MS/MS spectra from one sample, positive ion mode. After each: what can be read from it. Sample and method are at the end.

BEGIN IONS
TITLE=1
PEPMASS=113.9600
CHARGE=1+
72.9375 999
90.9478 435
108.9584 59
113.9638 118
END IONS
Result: Likely inorganic or metal-containing ion. (p = 0.80). Elutes at 13 s.

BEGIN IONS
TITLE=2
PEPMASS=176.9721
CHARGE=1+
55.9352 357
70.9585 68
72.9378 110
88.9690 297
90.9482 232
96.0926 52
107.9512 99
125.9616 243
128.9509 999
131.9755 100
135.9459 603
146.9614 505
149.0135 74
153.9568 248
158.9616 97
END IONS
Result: Likely inorganic or metal-containing ion. (p = 0.80). Elutes at 4 s.

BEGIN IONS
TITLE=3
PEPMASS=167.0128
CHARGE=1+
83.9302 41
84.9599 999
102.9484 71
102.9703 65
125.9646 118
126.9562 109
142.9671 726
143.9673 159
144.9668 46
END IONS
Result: Likely inorganic or metal-containing ion. (p = 0.80). Elutes at 12 s.

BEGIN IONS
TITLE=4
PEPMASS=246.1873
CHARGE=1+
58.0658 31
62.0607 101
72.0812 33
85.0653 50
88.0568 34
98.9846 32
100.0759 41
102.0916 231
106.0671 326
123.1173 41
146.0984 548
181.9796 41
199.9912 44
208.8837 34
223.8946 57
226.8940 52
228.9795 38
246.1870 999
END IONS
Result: By mass alone: 123.1173 C9H15+, 102.0916 C5H12NO+, 100.0759 C5H10NO+, 85.0653 C5H9O+, 72.0812 C4H10N+, 62.0607 C2H8NO+, 58.0658 C3H8N+. Elutes at 18 s.

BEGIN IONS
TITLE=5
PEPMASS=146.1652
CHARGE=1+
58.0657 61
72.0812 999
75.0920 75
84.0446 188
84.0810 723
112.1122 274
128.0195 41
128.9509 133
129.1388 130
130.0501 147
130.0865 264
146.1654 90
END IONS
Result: Tentatively spermidine, NCCCCNCCCN (C7H19N3, [M+H]+). Some main peaks are unassigned, so the spectrum may be mixed. Elutes at 14 s.

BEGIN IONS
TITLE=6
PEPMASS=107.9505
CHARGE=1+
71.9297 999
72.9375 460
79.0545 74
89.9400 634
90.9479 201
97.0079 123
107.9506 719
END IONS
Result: Likely inorganic or metal-containing ion. (p = 0.80). Elutes at 5 s.

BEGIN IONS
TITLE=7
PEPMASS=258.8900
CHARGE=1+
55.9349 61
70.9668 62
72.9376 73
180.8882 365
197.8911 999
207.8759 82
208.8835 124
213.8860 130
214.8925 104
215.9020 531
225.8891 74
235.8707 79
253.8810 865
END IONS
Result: Likely inorganic or metal-containing ion. (p = 0.80). Elutes at 9 s.

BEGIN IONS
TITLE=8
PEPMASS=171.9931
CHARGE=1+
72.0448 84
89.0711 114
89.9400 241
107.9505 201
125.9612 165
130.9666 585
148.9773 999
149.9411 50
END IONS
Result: Likely inorganic or metal-containing ion. (p = 0.80). Elutes at 7 s.

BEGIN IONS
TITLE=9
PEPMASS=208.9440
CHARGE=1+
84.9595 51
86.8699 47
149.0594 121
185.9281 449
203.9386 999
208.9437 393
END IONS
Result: Likely inorganic or metal-containing ion. (p = 0.80). Elutes at 10 s.

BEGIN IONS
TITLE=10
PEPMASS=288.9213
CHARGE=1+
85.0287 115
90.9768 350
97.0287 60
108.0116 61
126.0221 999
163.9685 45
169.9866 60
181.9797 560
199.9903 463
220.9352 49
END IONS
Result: Likely inorganic or metal-containing ion. A better scan would help confirm this. (p = 0.65). Elutes at 15 s.

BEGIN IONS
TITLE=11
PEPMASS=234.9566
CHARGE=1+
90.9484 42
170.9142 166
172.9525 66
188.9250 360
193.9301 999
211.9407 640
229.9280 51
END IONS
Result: Likely inorganic or metal-containing ion. (p = 0.80). Elutes at 19 s.

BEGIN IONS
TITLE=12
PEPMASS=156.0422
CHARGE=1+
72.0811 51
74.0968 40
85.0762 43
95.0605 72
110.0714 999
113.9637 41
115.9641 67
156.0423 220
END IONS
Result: Likely inorganic or metal-containing ion. A better scan would help confirm this. (p = 0.78). Elutes at 13 s.

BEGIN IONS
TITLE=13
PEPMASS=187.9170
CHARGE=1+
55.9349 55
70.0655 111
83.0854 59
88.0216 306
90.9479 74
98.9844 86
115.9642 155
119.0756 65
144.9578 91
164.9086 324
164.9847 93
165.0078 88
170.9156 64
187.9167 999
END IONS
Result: Likely inorganic or metal-containing ion. (p = 0.80). Elutes at 20 s.

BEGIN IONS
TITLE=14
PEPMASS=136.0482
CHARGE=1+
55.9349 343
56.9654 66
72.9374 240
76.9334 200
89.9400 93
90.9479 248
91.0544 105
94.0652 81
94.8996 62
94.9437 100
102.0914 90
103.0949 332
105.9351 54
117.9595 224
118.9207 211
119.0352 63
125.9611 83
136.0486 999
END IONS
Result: No annotation. Elutes at 15 s.

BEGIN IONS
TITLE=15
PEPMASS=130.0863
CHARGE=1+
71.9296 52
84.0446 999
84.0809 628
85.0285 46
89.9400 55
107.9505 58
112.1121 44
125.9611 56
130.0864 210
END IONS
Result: Tentatively Pipecolic acid, O=C(O)C1CCCCN1 (C6H11NO2, [M+H]+). Likely class: Carboxylic acids and derivatives. (p = 0.68). Elutes at 14 s.
Chance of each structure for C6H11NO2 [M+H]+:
- 0.68 Pipecolic acid, O=C(O)C1CCCCN1
- 0.32 other
Peaks:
- 84.0446: C4H6NO+
- 84.0809: C5H10N+
- 85.0285: C4H5O2+
- 130.0864: precursor

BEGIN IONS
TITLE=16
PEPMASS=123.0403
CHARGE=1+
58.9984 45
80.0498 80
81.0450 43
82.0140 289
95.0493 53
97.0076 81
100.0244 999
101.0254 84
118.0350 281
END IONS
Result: Likely magnesium adduct ion: MgC4H7N2O+. (p = 0.89). Elutes at 13 s.

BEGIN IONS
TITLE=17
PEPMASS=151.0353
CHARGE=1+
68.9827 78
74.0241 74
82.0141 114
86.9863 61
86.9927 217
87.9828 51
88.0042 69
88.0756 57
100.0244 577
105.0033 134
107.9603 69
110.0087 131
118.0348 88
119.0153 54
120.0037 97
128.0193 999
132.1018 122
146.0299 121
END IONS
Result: Likely magnesium adduct ion: MgC5H7N2O2+. (p = 0.79). Elutes at 14 s.

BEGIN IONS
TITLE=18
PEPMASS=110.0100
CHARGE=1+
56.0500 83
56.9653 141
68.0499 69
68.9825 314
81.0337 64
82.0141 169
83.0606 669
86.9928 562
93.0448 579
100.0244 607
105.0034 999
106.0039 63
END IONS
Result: Neutral losses: CO to 82.0141. Elutes at 14 s.

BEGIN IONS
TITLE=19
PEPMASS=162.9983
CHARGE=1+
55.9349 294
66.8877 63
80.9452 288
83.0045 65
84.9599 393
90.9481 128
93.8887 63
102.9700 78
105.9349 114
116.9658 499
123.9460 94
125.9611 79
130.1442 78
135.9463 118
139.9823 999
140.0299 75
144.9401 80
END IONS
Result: Likely inorganic or metal-containing ion. (p = 0.80). Elutes at 11 s.

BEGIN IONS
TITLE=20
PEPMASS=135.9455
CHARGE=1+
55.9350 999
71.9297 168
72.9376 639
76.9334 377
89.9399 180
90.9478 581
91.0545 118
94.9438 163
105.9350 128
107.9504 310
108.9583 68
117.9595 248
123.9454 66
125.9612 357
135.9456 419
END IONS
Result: Likely inorganic or metal-containing ion. (p = 0.80). Elutes at 4 s.

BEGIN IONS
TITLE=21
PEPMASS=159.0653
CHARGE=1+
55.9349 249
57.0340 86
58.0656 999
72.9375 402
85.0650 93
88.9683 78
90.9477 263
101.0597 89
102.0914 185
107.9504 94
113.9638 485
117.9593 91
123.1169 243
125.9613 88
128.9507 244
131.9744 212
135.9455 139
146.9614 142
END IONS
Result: Best ion formula, uncertain: C7H11O4+. A better scan would help confirm this. Elutes at 18 s.

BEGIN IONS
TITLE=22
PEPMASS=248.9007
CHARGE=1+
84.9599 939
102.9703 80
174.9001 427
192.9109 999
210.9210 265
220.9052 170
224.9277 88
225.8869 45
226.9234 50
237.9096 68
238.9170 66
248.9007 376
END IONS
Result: Likely inorganic or metal-containing ion. (p = 0.80). Elutes at 7 s.

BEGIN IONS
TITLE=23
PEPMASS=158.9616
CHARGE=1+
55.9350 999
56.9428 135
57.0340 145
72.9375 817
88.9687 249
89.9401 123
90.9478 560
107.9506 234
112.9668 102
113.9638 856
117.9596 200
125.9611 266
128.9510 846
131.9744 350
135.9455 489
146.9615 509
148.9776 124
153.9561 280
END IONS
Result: Likely inorganic or metal-containing ion. (p = 0.80). Elutes at 4 s.

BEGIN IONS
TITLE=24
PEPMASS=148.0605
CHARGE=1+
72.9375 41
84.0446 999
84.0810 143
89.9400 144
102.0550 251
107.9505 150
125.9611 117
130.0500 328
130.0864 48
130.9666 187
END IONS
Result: Tentatively glutamic acid, NC(CCC(=O)O)C(=O)O (C5H9NO4, [M+H]+). A better scan would help confirm this. (p = 0.66). Elutes at 18 s.
Chance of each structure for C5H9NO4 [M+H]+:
- 0.66 glutamic acid, NC(CCC(=O)O)C(=O)O
- 0.05 4-amino-4-formyloxybutanoic acid, NC(CCC(=O)O)OC=O
- 0.29 other
Peaks:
- 84.0446: C4H6NO+
- 102.0550: C4H8NO2+
- 130.0500: C5H8NO3+

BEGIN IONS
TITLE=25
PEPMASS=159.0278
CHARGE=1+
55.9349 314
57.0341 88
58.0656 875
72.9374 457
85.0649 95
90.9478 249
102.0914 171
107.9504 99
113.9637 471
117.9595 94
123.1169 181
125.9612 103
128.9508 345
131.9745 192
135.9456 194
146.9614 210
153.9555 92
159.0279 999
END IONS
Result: Likely inorganic or metal-containing ion. (p = 0.80). Elutes at 20 s.

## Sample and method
Instrument: Q Exactive
Study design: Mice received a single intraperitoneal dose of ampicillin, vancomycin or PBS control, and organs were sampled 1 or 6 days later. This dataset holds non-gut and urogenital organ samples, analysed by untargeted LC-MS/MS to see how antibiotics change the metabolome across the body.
Run type: blank
Title: ABX 3D Mouse Plates 22-28
